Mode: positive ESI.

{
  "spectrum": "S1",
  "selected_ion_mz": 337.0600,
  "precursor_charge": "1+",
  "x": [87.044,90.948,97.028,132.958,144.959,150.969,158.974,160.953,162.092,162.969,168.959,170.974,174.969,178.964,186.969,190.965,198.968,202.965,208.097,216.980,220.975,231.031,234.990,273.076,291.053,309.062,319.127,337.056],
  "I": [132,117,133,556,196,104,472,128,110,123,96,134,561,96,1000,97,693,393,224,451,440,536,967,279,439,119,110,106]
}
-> Likely inorganic or metal-containing ion. Confidence 0.80. Eluted at 4.1 min.

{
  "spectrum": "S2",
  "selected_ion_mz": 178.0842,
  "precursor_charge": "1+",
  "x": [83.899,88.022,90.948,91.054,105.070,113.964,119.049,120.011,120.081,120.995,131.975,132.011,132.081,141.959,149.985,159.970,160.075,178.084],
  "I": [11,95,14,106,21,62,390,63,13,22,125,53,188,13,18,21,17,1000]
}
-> The ion is C8H13NNaO2+. Another ion of the same compound would help confirm this. Eluted at 4.3 min.

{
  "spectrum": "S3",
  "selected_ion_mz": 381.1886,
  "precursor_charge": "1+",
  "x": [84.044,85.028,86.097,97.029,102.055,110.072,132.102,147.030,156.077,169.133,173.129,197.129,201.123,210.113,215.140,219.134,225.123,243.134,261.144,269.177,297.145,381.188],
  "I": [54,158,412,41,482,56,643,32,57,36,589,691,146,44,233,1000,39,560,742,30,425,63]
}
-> C15H29N2O9+; most likely C15H28N2O9 as [M+H]+. No structure assigned. Likely class: Carboxylic acids and derivatives. Confidence 0.90. Eluted at 4.0 min.
Fragment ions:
  m/z 84.044 C4H6NO+
  m/z 85.028 C4H5O2+
  m/z 86.097 C5H12N+
  m/z 97.029 C5H5O2+
  m/z 102.055 C4H8NO2+
  m/z 132.102 C6H14NO2+
  m/z 173.129 C8H17N2O2+
  m/z 197.129 C10H17N2O2+
  m/z 201.123 C9H17N2O3+
  m/z 215.140 C10H19N2O3+
  m/z 219.134 C9H19N2O4+
  m/z 243.134 C11H19N2O4+
  m/z 261.144 C11H21N2O5+
  m/z 297.145 C14H21N2O5+
  m/z 381.188 C15H29N2O9+ precursor

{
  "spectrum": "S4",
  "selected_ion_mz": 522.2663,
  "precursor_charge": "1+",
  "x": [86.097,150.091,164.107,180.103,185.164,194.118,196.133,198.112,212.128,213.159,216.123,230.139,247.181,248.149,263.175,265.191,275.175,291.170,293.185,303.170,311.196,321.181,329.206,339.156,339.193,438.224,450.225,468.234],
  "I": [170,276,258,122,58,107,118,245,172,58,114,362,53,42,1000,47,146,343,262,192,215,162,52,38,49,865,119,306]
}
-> Precursor loses 3 H2O to 468.234. By mass alone: 150.091 C9H12NO+, 86.097 C5H12N+. No confident formula. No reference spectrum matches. Eluted at 4.2 min.

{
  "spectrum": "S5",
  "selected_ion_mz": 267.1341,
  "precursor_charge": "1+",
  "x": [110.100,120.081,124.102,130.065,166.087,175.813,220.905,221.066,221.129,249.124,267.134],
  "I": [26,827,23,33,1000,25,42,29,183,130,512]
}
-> [M+H]+ of C13H18N2O4; probably H-Thr-Phe-OH, CC(O)C(N)C(=O)NC(Cc1ccccc1)C(=O)O or a near isomer. Likely class: Carboxylic acids and derivatives. Confidence 0.85. Eluted at 3.9 min.
Fragment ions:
  m/z 120.081 C8H10N+
  m/z 166.087 C9H12NO2+
  m/z 221.129 C12H17N2O2+
  m/z 249.124 C13H17N2O3+
  m/z 267.134 C13H19N2O4+ precursor
Possible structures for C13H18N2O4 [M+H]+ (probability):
  H-Thr-Phe-OH, CC(O)C(N)C(=O)NC(Cc1ccccc1)C(=O)O: 85%
  not listed: 15%

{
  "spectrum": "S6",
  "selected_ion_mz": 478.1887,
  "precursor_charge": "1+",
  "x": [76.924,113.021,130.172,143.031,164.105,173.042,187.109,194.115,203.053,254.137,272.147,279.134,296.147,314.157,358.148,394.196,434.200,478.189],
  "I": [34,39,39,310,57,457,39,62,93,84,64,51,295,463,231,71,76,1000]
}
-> C18H33NNaO12+; most likely C18H33NO12 as [M+Na]+. No structure assigned. Another ion of the same compound would help confirm this. Confidence 0.85. Eluted at 4.3 min.
Fragment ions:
  m/z 113.021 C3H6NaO3+
  m/z 143.031 C4H8NaO4+
  m/z 164.105 C8H15NNaO+
  m/z 173.042 C5H10NaO5+
  m/z 187.109 C11H16NaO+
  m/z 194.115 C9H17NNaO2+
  m/z 203.053 C6H12NaO6+
  m/z 254.137 C11H21NNaO4+
  m/z 272.147 C11H23NNaO5+
  m/z 296.147 C13H23NNaO5+
  m/z 314.157 C13H25NNaO6+
  m/z 358.148 C14H25NNaO8+
  m/z 434.200 C17H33NNaO10+
  m/z 478.189 C18H33NNaO12+ precursor

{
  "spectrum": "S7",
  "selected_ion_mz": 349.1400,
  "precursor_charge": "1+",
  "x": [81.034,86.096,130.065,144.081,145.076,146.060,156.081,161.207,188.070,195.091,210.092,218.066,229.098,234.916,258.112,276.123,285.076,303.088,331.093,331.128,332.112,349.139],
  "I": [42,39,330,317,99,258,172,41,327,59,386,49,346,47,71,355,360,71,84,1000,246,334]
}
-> C17H21N2O6+; most likely C17H20N2O6 as [M+H]+. No structure assigned. Confidence 0.72. Eluted at 4.0 min.
Fragment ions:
  m/z 81.034 C5H5O+
  m/z 130.065 C9H8N+
  m/z 144.081 C10H10N+
  m/z 145.076 C9H9N2+
  m/z 146.060 C9H8NO+
  m/z 156.081 C11H10N+
  m/z 188.070 C11H10NO2+
  m/z 195.091 C13H11N2+
  m/z 210.092 C14H12NO+
  m/z 218.066 C8H12NO6+
  m/z 229.098 C13H13N2O2+
  m/z 258.112 C15H16NO3+
  m/z 276.123 C15H18NO4+
  m/z 285.076 C16H13O5+
  m/z 331.128 C17H19N2O5+
  m/z 332.112 C17H18NO6+
  m/z 349.139 C17H21N2O6+ precursor
Possible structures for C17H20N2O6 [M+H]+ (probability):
  O=C(O)CCCC(NC(Cc1c[nH]c2ccccc12)C(=O)O)C(=O)O: 19%
  not listed: 81%

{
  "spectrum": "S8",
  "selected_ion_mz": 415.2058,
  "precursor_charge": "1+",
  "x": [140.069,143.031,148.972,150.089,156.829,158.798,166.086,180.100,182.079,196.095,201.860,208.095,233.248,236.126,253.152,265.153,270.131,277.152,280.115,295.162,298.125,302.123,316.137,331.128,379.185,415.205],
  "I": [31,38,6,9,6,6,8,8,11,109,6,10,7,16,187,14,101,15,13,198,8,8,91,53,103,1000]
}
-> C17H32N2NaO8+; most likely C17H32N2O8 as [M+Na]+. No structure assigned. This scan alone may not settle the call. Confidence 0.77. Eluted at 3.9 min.
Fragment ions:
  m/z 140.069 C5H11NNaO2+
  m/z 143.031 C4H8NaO4+
  m/z 150.089 C7H13NNaO+
  m/z 166.086 C9H12NO2+
  m/z 180.100 C8H15NNaO2+
  m/z 182.079 C7H13NNaO3+
  m/z 196.095 C8H15NNaO3+
  m/z 208.095 C9H15NNaO3+
  m/z 236.126 C11H19NNaO3+
  m/z 253.152 C11H22N2NaO3+
  m/z 265.153 C12H22N2NaO3+
  m/z 270.131 C11H21NNaO5+
  m/z 277.152 C13H22N2NaO3+
  m/z 280.115 C12H19NNaO5+
  m/z 295.162 C13H24N2NaO4+
  m/z 316.137 C12H23NNaO7+
  m/z 415.205 C17H32N2NaO8+ precursor

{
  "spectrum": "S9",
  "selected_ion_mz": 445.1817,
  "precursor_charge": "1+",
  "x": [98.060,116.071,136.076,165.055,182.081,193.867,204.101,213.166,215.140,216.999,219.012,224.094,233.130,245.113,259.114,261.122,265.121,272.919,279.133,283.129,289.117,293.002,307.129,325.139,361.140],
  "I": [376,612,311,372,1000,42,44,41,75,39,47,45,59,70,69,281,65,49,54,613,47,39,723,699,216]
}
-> Tentative composition C19H29N2O10+. Confidence 0.51. Eluted at 4.2 min.
Fragment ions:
  m/z 98.060 C5H8NO+
  m/z 116.071 C5H10NO2+
  m/z 136.076 C8H10NO+
  m/z 165.055 C9H9O3+
  m/z 182.081 C9H12NO3+
  m/z 215.140 C10H19N2O3+
  m/z 245.113 C10H17N2O5+
  m/z 259.114 C7H19N2O8+
  m/z 261.122 C14H17N2O3+
  m/z 279.133 C14H19N2O4+
  m/z 283.129 C13H19N2O5+
  m/z 307.129 C15H19N2O5+
  m/z 325.139 C15H21N2O6+
  m/z 361.140 C18H21N2O6+

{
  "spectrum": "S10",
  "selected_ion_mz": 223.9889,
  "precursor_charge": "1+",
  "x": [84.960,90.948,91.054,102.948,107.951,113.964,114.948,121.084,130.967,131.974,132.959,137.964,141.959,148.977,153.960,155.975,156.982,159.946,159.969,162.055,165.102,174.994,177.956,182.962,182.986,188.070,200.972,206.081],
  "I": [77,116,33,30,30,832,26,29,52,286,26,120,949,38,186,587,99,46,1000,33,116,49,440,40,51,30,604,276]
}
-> Likely inorganic or metal-containing ion. Confidence 0.80. Eluted at 4.3 min.

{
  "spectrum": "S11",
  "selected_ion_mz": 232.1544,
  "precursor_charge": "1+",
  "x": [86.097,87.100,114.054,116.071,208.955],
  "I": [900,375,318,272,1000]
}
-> Tentative composition C11H22NO4+. Likely class: Carboxylic acids and derivatives. Confidence 0.60. Eluted at 4.1 min.
Fragment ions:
  m/z 86.097 C5H12N+
  m/z 114.054 C5H8NO2+
  m/z 116.071 C5H10NO2+

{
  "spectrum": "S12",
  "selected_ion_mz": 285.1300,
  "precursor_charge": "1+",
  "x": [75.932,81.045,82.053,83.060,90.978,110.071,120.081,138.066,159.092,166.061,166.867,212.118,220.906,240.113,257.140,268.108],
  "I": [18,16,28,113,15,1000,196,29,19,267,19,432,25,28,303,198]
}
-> By mass alone: 110.071 C5H8N3+, 83.060 C4H7N2+. No confident formula. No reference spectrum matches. Eluted at 4.3 min.

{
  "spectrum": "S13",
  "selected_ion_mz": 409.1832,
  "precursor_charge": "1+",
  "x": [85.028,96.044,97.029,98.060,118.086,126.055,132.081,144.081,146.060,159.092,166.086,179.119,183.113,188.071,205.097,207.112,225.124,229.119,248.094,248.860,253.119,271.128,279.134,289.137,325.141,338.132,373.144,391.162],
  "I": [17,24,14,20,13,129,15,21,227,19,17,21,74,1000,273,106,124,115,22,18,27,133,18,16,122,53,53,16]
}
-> Precursor loses C6H12O6 to 229.119. By mass alone: 126.055 C6H8NO2+. No confident formula. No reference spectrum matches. Eluted at 3.9 min.

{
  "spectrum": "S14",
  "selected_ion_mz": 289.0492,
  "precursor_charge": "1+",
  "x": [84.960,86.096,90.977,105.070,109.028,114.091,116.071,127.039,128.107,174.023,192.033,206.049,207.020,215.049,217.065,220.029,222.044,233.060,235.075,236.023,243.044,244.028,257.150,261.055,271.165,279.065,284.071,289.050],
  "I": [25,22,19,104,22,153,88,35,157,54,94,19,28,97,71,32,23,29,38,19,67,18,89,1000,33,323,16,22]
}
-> Precursor loses CO to 261.055. By mass alone: 116.071 C5H10NO2+, 114.091 C6H12NO+, 105.070 C8H9+. No confident formula. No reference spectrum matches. Eluted at 4.0 min.

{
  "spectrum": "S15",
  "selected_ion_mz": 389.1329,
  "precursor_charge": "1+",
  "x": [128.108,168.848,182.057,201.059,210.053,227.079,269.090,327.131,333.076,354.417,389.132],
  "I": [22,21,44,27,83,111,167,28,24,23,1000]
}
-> C17H22N2NaO7+; most likely C17H22N2O7 as [M+Na]+. No structure assigned. This scan alone may not settle the call. Confidence 0.88. Eluted at 4.0 min.
Fragment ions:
  m/z 128.108 C7H14NO+
  m/z 182.057 C10H9NNaO+
  m/z 210.053 C11H9NNaO2+
  m/z 227.079 C11H12N2NaO2+
  m/z 269.090 C13H14N2NaO3+
  m/z 327.131 C16H20N2NaO4+
  m/z 389.132 C17H22N2NaO7+ precursor
Possible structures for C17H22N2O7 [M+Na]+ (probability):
  O=CC(NC(Cc1c[nH]c2ccccc12)C(=O)O)C(O)C(O)C(O)CO (in silico): 16%
  O=C(O)C(Cc1c[nH]c2ccccc12)NCC(=O)C(O)C(O)C(O)CO: 5%
  not listed: 79%

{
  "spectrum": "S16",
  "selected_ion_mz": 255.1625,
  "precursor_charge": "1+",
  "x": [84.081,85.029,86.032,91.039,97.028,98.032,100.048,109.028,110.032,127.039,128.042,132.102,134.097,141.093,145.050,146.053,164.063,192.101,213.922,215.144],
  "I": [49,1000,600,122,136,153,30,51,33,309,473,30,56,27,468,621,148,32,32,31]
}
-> By mass alone: 134.097 C9H12N+. No confident formula. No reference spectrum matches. Eluted at 4.2 min.

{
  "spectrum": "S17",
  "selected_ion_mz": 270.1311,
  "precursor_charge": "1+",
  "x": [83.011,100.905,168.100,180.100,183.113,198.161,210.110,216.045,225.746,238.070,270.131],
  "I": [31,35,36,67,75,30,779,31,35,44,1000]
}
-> C11H21NNaO5+; most likely C11H21NO5 as [M+Na]+. No structure assigned. Another ion of the same compound would help confirm this. Confidence 0.81. Eluted at 3.9 min.
Fragment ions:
  m/z 168.100 C7H15NNaO2+
  m/z 180.100 C8H15NNaO2+
  m/z 210.110 C9H17NNaO3+
  m/z 270.131 C11H21NNaO5+ precursor

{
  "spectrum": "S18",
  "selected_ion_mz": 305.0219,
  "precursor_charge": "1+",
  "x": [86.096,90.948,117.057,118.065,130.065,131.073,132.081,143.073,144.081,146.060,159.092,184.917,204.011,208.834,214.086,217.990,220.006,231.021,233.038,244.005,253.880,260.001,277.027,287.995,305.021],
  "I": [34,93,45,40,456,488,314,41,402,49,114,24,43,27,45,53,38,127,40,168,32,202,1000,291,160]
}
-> Precursor loses NH3 to 287.995, CO to 277.027, CH3NO to 260.001, C2H2O3 to 231.021. By mass alone: 130.065 C9H8N+. No confident formula. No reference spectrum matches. Eluted at 3.9 min.

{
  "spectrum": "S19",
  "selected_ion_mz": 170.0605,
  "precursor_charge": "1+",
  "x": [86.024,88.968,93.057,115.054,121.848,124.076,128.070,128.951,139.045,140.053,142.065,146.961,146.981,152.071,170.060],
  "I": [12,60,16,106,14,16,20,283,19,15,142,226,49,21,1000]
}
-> [M+H-H2O]+ of C11H9NO2; best candidate, uncertain: Indoleacrylic acid, O=C(O)C=Cc1c[nH]c2ccccc12. Eluted at 3.9 min.

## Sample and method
Mass spectrometer: Q-Exactive
Preparation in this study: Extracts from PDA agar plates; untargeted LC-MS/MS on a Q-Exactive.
This injection: run type: medium control; medium: PDA agar
Project: Fusarium - Serratia Interaction
MassIVE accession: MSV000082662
